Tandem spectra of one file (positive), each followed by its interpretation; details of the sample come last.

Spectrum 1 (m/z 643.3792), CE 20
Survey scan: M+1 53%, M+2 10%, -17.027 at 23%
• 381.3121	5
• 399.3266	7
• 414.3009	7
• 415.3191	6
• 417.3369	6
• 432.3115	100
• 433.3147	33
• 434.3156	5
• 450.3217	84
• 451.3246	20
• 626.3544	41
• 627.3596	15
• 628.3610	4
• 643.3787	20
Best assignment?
C32H55N2O11+; most likely C32H51NO11 as [M+NH4]+. No structure assigned. (p = 0.84). It comes off at 352 s.
Assigned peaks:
- m/z 414.3009 C26H40NO3+
- m/z 432.3115 C26H42NO4+
- m/z 450.3217 C26H44NO5+ (loss of C6H11NO6)
- m/z 626.3544 C32H52NO11+ (loss of NH3)
- m/z 643.3787 C32H55N2O11+ (precursor)
Candidates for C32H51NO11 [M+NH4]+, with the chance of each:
- Glycochenodeoxycholic acid 3-glucuronide, CC(CCC(=O)NCC(=O)O)C1CCC2C3C(O)CC4CC(OC5OC(C(=O)O)C(O)C(O)C5O)CCC4(C)C3CCC12C: 0.18
- CC(CCC(=O)NCC(=O)O)C1CCC2C3CCC4CC(OC5OC(C(=O)O)C(O)C(O)C5O)CCC4(C)C3CC(O)C12C (in silico): 0.07
- none of these: 0.75

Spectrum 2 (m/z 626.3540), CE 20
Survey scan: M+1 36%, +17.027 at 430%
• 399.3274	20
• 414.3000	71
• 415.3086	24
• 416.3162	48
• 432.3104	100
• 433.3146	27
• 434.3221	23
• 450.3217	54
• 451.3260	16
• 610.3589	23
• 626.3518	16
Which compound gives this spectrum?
Tentative composition C32H52NO11+. (p = 0.64). It comes off at 353 s.
Assigned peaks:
- m/z 399.3274 C27H43O2+
- m/z 414.3000 C26H40NO3+
- m/z 415.3086 C23H43O6+
- m/z 416.3162 C26H42NO3+
- m/z 432.3104 C26H42NO4+ (loss of C6H10O7)
- m/z 450.3217 C26H44NO5+ (loss of C6H8O6)
- m/z 626.3518 C32H52NO11+ (precursor)
Candidates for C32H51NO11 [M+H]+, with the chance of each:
- Glycochenodeoxycholic acid 3-glucuronide, CC(CCC(=O)NCC(=O)O)C1CCC2C3C(O)CC4CC(OC5OC(C(=O)O)C(O)C(O)C5O)CCC4(C)C3CCC12C: 0.19
- CC(CCC(=O)NCC(=O)O)C1CCC2C3CCC4CC(OC5OC(C(=O)O)C(O)C(O)C5O)CCC4(C)C3CC(O)C12C (in silico): 0.03
- none of these: 0.78

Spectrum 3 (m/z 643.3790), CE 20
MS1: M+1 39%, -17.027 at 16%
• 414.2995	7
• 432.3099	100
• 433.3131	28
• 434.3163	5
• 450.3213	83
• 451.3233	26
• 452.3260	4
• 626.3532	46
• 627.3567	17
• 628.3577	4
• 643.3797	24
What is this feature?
C32H55N2O11+; most likely C32H51NO11 as [M+NH4]+. No structure assigned. (p = 0.85). It comes off at 358 s.
Assigned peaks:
- m/z 414.2995 C26H40NO3+
- m/z 432.3099 C26H42NO4+
- m/z 450.3213 C26H44NO5+ (loss of C6H11NO6)
- m/z 626.3532 C32H52NO11+ (loss of NH3)
- m/z 643.3797 C32H55N2O11+ (precursor)
Candidates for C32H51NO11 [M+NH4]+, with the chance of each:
- Glycochenodeoxycholic acid 3-glucuronide, CC(CCC(=O)NCC(=O)O)C1CCC2C3C(O)CC4CC(OC5OC(C(=O)O)C(O)C(O)C5O)CCC4(C)C3CCC12C: 0.18
- CC(CCC(=O)NCC(=O)O)C1CCC2C3CCC4CC(OC5OC(C(=O)O)C(O)C(O)C5O)CCC4(C)C3CC(O)C12C (in silico): 0.07
- none of these: 0.75

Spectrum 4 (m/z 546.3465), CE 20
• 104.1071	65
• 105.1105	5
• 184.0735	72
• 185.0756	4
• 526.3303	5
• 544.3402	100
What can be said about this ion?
Tentative composition C26H54NNaO7P+. Another ion of the same compound would help confirm this. (p = 0.89). It comes off at 365 s.
Assigned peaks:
- m/z 104.1071 C5H14NO+

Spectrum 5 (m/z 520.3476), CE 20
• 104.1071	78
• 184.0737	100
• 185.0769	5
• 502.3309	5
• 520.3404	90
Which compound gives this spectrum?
C26H51NO7P+; most likely C26H50NO7P as [M+H]+. No structure assigned. Class: Glycerophospholipids. (p = 0.97). It comes off at 367 s.
Assigned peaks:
- m/z 104.1071 C5H14NO+
- m/z 184.0737 C5H15NO4P+
- m/z 502.3309 C26H49NO6P+ (loss of H2O)
- m/z 520.3404 C26H51NO7P+ (precursor)

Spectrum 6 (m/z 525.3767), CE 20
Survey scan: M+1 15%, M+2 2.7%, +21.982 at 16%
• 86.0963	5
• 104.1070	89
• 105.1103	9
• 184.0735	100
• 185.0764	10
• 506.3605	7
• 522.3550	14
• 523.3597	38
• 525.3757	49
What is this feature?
Ion formula C26H55NO7P+; adduct and structure open. Class: Glycerophospholipids. The selected precursor is its M+1 isotope peak. (p = 0.95). It comes off at 368 s.

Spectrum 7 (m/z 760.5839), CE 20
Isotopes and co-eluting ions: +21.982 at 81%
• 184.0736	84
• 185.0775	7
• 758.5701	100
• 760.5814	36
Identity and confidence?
Ion formula C42H83NO8P+; adduct and structure open. It comes off at 370 s.

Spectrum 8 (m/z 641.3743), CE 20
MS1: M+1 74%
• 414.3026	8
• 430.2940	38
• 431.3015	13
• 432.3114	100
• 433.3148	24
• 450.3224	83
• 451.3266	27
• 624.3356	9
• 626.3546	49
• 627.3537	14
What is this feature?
No confident formula. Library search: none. It comes off at 379 s.

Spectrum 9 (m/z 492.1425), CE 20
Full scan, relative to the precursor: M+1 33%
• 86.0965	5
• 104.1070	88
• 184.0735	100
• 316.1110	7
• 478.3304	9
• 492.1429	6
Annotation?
Fragments with one fitting formula: 104.1070 C5H14NO+. Possible markers: 104.1070 (choline). Ranked ion formulas (unconfirmed): C23H27NO9P+, score 0.15. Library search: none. It comes off at 399 s.

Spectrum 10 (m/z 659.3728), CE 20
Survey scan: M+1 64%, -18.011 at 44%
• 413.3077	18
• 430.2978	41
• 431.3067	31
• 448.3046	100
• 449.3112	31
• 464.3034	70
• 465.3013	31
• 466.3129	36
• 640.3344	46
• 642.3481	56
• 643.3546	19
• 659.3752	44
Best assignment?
Precursor loses NH3 to 642.3481. Ranked ion formulas (unconfirmed): C32H55N2O12+, score 0.19; C27H55N4O14+, score 0.14. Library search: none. It comes off at 402 s.

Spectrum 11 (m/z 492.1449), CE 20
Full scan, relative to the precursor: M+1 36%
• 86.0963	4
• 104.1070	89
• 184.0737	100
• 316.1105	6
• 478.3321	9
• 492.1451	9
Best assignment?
Fragments with one fitting formula: 104.1070 C5H14NO+. Possible markers: 104.1070 (choline). Ranked ion formulas (unconfirmed): C30H22NO6+, score 0.16. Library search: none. It comes off at 402 s.

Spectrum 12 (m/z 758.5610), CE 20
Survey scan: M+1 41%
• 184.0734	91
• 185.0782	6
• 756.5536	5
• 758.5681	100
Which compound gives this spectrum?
Probably PC 34:2, C42H80NO8P, as [M+H]+. A better scan would help confirm this. (p = 0.89). It comes off at 404 s.
Assigned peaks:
- m/z 184.0734 C5H15NO4P+
- m/z 758.5681 C42H81NO8P+ (precursor)

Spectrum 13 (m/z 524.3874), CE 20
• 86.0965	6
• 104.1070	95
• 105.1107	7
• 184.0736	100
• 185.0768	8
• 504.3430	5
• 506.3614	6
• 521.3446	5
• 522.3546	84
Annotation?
Fragments with one fitting formula: 104.1070 C5H14NO+, 86.0965 C5H12N+. Possible markers: 104.1070 (choline). No confident formula. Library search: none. It comes off at 405 s.

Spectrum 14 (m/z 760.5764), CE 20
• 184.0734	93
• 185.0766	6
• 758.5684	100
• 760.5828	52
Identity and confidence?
Probably PC 34:2, C42H80NO8P, as [M+H]+. The selected precursor is its M+2 isotope peak. (p = 0.87). It comes off at 405 s.

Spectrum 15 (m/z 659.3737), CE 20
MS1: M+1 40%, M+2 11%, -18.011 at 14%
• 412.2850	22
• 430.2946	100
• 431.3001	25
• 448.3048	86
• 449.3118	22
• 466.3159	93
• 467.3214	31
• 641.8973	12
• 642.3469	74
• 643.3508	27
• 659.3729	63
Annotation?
Precursor loses NH3 to 642.3469. Ranked ion formulas (unconfirmed): C32H55N2O12+, score 0.36; C37H55O10+, score 0.11. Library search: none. It comes off at 414 s.

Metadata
Source: Homo sapiens
MS platform: Bruker Impact II QqTOF
Method: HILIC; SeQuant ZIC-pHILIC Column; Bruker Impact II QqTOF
Clinical group: compensated NAFLD-related cirrhosis
Material: serum
Sample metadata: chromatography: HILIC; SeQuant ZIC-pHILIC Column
Dataset: Cirrhosis-related metabolomics study
